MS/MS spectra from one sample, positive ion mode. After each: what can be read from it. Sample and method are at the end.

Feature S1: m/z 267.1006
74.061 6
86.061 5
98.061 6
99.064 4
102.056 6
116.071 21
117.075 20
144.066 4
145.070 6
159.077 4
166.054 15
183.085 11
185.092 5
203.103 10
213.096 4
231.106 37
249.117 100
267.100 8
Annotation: Low-mass fragments fit 116.071 C5H10NO2+, 102.056 C4H8NO2+, 98.061 C5H8NO+, 74.061 C3H8NO+. No confident formula. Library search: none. Observed at 1.6 min.

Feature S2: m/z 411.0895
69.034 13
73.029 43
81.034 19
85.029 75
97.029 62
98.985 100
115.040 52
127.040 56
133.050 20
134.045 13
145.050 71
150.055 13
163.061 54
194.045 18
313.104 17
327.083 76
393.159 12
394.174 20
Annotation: Low-mass fragments fit 127.040 C6H7O3+, 115.040 C5H7O3+, 97.029 C5H5O2+, 85.029 C4H5O2+, 81.034 C5H5O+, 73.029 C3H5O2+, 69.034 C4H5O+. No confident formula. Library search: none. Observed at 1.6 min.

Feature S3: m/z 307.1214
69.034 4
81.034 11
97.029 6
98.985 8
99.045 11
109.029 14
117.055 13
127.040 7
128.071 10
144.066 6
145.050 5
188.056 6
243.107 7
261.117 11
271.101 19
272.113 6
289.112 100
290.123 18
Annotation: Composition C12H20NO8+; not identified further. What was isolated is the M+1 isotope of that ion. Observed at 1.6 min.

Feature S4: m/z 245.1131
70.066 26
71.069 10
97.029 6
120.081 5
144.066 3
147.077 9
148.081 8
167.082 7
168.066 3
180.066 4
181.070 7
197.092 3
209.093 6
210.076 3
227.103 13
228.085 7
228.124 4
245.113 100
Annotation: Losses from the precursor: H2O to 227.103, 2 H2O to 209.093. Low-mass fragments fit 168.066 C8H10NO3+, 167.082 C8H11N2O2+, 147.077 C5H11N2O3+, 144.066 C6H10NO3+, 120.081 C8H10N+, 97.029 C5H5O2+, 70.066 C4H8N+. Often a marker: 120.081 (phenylalanine immonium), 70.066 (proline immonium); isomers are possible. No confident formula. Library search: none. Observed at 1.6 min.

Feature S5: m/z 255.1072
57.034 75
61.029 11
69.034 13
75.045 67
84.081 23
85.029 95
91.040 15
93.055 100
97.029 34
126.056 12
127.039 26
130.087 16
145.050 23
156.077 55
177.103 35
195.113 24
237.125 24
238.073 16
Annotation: Losses from the precursor: C6H10O5 to 93.055, C6H12O6 to 75.045. Low-mass fragments fit 156.077 C6H10N3O2+, 130.087 C6H12NO2+, 127.039 C6H7O3+, 126.056 C6H8NO2+, 97.029 C5H5O2+, 93.055 C3H9O3+, 91.040 C3H7O3+, 85.029 C4H5O2+, 75.045 C3H7O2+, 69.034 C4H5O+, 57.034 C3H5O+. No confident formula. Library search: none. Observed at 1.6 min.

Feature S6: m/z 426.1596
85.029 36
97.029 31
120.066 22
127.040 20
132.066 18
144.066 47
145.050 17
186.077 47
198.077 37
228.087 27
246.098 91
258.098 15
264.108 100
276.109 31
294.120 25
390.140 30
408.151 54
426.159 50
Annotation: Losses from the precursor: H2O to 408.151, 2 H2O to 390.140, C6H10O5 to 264.108, C6H12O6 to 246.098. Low-mass fragments fit 145.050 C6H9O4+, 144.066 C6H10NO3+, 132.066 C5H10NO3+, 127.040 C6H7O3+, 120.066 C4H10NO3+, 97.029 C5H5O2+, 85.029 C4H5O2+. No confident formula. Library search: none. Observed at 1.6 min.

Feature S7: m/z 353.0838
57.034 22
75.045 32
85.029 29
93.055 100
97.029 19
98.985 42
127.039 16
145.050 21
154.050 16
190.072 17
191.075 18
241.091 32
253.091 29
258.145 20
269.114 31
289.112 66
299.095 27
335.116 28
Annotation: Tentative composition C14H18NaO9+. Observed at 1.6 min.

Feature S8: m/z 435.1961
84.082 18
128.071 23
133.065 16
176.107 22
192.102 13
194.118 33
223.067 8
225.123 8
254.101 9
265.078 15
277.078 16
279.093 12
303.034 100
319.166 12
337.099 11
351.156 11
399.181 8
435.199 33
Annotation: Low-mass fragments fit 128.071 C6H10NO2+, 84.082 C5H10N+. Often a marker: 84.082 (lysine or pipecolate immonium); isomers are possible. No confident formula. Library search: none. Observed at 1.6 min.

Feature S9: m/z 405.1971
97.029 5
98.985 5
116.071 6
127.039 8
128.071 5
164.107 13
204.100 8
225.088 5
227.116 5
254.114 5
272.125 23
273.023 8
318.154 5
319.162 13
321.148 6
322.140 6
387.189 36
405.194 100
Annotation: Losses from the precursor: H2O to 387.189. Candidate ion formulas, none certain: C16H29N4O8+, score 0.56. Top candidate: [M+H]+ of C16H28N4O8. Assuming C16H29N4O8+: peaks explained: 387.189 C16H27N4O7+, 322.140 C15H20N3O5+, 319.162 C12H23N4O6+, 272.125 C11H18N3O5+, 254.114 C11H16N3O4+, 225.088 C10H13N2O4+, 204.100 C7H14N3O4+, 164.107 C10H14NO+, 128.071 C6H10NO2+, 127.039 C6H7O3+, 116.071 C5H10NO2+, 97.029 C5H5O2+. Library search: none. Observed at 1.6 min.

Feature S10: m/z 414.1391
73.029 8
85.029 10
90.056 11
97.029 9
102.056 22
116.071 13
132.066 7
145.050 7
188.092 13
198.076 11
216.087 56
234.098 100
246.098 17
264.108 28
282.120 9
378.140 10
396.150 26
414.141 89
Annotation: Candidate ion formulas, none certain: C18H24NO10+, score 0.89. Assuming C18H24NO10+: assigned ions: 282.120 C10H20NO8+, 264.108 C10H18NO7+, 246.098 C10H16NO6+, 234.098 C9H16NO6+, 216.087 C9H14NO5+, 198.076 C9H12NO4+, 188.092 C8H14NO4+, 145.050 C6H9O4+, 97.029 C5H5O2+, 85.029 C4H5O2+, 73.029 C3H5O2+. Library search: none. Observed at 1.6 min.

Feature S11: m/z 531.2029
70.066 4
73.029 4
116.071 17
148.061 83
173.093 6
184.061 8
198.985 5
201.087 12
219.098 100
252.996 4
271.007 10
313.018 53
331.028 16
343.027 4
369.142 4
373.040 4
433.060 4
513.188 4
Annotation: Tentative composition C19H35N2O15+. Estimated probability 0.53. Observed at 1.6 min.
Fragment ions: 369.142: C14H25O11+; 343.027: C8H11N2O13+; 331.028: C7H11N2O13+; 271.007: C5H7N2O11+; 219.098: C8H15N2O5+; 201.087: C8H13N2O4+; 184.061: C8H10NO4+; 173.093: C7H13N2O3+; 148.061: C5H10NO4+; 116.071: C5H10NO2+; 70.066: C4H8N+

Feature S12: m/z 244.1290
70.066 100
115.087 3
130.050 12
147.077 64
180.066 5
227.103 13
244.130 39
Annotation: [M+H]+ of C10H17N3O4; probably Pro-Gln, NC(=O)CCC(NC(=O)C1CCCN1)C(=O)O or a near isomer. Estimated probability 0.83. Observed at 1.6 min.
Fragment ions: 244.130: C10H18N3O4+ (precursor); 227.103: C10H15N2O4+; 180.066: C9H10NO3+; 147.077: C5H11N2O3+; 130.050: C5H8NO3+; 70.066: C4H8N+
Ranked candidates for C10H17N3O4 [M+H]+: Pro-Gln, NC(=O)CCC(NC(=O)C1CCCN1)C(=O)O: 0.83; other: 0.17

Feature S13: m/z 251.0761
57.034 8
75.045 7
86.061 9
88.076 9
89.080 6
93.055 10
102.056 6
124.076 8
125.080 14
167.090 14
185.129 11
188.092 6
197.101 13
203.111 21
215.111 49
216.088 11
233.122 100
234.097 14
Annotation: Low-mass fragments fit 124.076 C7H10NO+, 102.056 C4H8NO2+, 93.055 C3H9O3+, 88.076 C4H10NO+, 86.061 C4H8NO+, 75.045 C3H7O2+, 57.034 C3H5O+. No confident formula. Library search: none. Observed at 1.6 min.

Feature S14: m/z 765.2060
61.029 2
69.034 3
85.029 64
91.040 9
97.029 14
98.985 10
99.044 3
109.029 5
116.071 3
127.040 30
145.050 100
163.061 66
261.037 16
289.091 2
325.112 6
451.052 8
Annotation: Low-mass fragments fit 145.050 C6H9O4+, 127.040 C6H7O3+, 97.029 C5H5O2+, 91.040 C3H7O3+, 85.029 C4H5O2+. No confident formula. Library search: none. Observed at 1.6 min.

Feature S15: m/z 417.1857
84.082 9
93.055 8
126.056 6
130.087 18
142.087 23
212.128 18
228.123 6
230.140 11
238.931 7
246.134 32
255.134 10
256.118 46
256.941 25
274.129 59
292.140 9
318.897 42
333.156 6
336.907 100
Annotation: Losses from the precursor: C6H10O5 to 255.134. Low-mass fragments fit 142.087 C7H12NO2+, 130.087 C6H12NO2+, 126.056 C6H8NO2+, 93.055 C3H9O3+, 84.082 C5H10N+. No confident formula. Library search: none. Observed at 1.6 min.

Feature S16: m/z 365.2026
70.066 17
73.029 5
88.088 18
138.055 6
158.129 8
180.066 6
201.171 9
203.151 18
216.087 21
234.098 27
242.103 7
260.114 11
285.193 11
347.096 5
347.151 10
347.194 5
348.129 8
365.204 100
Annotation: Losses from the precursor: H2O to 347.194, C6H10O5 to 203.151. Low-mass fragments fit 158.129 C7H16N3O+, 138.055 C7H8NO2+, 88.088 C3H10N3+, 73.029 C3H5O2+, 70.066 C4H8N+. Often a marker: 70.066 (proline immonium); isomers are possible. No confident formula. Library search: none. Observed at 1.6 min.

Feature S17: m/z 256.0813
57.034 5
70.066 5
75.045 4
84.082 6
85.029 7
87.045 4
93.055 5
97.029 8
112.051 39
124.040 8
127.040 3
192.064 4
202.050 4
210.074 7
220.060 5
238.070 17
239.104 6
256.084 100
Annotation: Tentative composition C11H14NO6+. Observed at 1.6 min.

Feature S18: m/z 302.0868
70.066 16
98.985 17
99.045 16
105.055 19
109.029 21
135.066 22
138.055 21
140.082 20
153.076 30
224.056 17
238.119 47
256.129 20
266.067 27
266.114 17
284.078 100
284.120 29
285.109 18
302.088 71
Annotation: C12H16NO8+; most likely C12H15NO8 as [M+H]+. No structure assigned. Estimated probability 0.72. Observed at 1.6 min.
Fragment ions: 302.088: C12H16NO8+ (precursor); 284.078: C12H14NO7+; 266.067: C12H12NO6+; 224.056: C10H10NO5+; 138.055: C7H8NO2+; 135.066: C5H11O4+; 109.029: C6H5O2+; 105.055: C4H9O3+; 99.045: C5H7O2+; 70.066: C4H8N+

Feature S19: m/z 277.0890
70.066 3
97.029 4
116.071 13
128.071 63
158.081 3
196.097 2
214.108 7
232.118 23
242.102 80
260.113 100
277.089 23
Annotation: Composition C9H18NaO8+; not identified further. This ion alone may not settle the call. Some main peaks are unassigned, so the spectrum may be mixed. Observed at 1.6 min.

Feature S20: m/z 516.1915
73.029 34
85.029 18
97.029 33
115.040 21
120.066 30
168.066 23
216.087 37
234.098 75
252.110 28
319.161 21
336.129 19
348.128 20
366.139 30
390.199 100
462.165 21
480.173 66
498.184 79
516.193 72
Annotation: C19H34NO15+; most likely C19H33NO15 as [M+H]+. No structure assigned. Class: Organooxygen compounds. Estimated probability 0.86. Observed at 1.6 min.
Fragment ions: 516.193: C19H34NO15+ (precursor); 498.184: C19H32NO14+; 480.173: C19H30NO13+; 252.110: C9H18NO7+; 234.098: C9H16NO6+; 216.087: C9H14NO5+; 168.066: C8H10NO3+; 120.066: C4H10NO3+; 115.040: C5H7O3+; 97.029: C5H5O2+; 85.029: C4H5O2+; 73.029: C3H5O2+

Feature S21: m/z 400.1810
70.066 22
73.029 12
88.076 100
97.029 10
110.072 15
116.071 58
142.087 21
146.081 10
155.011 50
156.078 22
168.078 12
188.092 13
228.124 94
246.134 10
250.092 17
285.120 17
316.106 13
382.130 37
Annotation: Tentative composition C15H30NO11+. Estimated probability 0.53. Observed at 1.6 min.
Fragment ions: 285.120: C10H21O9+; 246.134: C11H20NO5+; 188.092: C8H14NO4+; 168.078: C9H12O3+•; 146.081: C6H12NO3+; 142.087: C7H12NO2+; 116.071: C5H10NO2+; 97.029: C5H5O2+; 88.076: C4H10NO+; 73.029: C3H5O2+; 70.066: C4H8N+

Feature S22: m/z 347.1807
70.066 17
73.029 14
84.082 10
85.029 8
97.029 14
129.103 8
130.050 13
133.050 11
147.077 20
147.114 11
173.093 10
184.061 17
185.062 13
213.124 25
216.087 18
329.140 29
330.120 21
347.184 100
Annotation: Low-mass fragments fit 173.093 C7H13N2O3+, 147.114 C6H15N2O2+, 147.077 C5H11N2O3+, 133.050 C5H9O4+, 130.050 C5H8NO3+, 129.103 C6H13N2O+, 97.029 C5H5O2+, 85.029 C4H5O2+, 84.082 C5H10N+, 73.029 C3H5O2+, 70.066 C4H8N+. Often a marker: 84.082 (lysine or pipecolate immonium), 70.066 (proline immonium); isomers are possible. No confident formula. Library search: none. Observed at 1.6 min.

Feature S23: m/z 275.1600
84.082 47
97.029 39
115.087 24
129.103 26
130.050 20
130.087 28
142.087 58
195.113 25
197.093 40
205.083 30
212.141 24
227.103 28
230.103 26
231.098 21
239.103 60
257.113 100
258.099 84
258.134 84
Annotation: Tentative composition C12H23N2O5+. Estimated probability 0.72. Observed at 1.6 min.
Fragment ions: 258.134: C12H20NO5+; 231.098: C9H15N2O5+; 230.103: C10H16NO5+; 227.103: C10H15N2O4+; 205.083: C7H13N2O5+; 197.093: C9H13N2O3+; 195.113: C10H15N2O2+; 142.087: C7H12NO2+; 130.087: C6H12NO2+; 130.050: C5H8NO3+; 129.103: C6H13N2O+; 115.087: C5H11N2O+; 97.029: C5H5O2+; 84.082: C5H10N+

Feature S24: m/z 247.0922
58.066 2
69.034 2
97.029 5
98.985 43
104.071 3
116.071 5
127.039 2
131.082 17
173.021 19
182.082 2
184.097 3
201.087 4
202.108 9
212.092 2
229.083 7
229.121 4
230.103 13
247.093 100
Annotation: Losses from the precursor: H2O to 229.083. Low-mass fragments fit 131.082 C5H11N2O2+, 116.071 C5H10NO2+, 104.071 C4H10NO2+, 97.029 C5H5O2+. No confident formula. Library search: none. Observed at 1.6 min.

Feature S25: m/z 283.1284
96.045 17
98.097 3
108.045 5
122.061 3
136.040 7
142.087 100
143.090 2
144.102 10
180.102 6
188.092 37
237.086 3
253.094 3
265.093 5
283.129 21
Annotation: Tentative composition C13H19N2O5+. Estimated probability 0.63. Observed at 1.6 min.
Fragment ions: 283.129: C13H19N2O5+ (precursor); 188.092: C8H14NO4+; 180.102: C10H14NO2+; 144.102: C7H14NO2+; 142.087: C7H12NO2+; 136.040: C7H6NO2+; 108.045: C6H6NO+; 96.045: C5H6NO+

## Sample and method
Source given for the study: cereal vinegar sediment (food)
Instrument: Q Exactive HF-X
Study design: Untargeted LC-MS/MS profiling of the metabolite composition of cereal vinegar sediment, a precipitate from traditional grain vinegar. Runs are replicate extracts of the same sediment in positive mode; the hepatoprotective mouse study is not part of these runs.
Method: positive mode, HSS T3, Q Exactive HF-X
Extract: 80% methanol
Material: cereal vinegar sediment
Title: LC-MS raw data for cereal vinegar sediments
Keywords: cereal vinegar sediment, LC-MS
Accession: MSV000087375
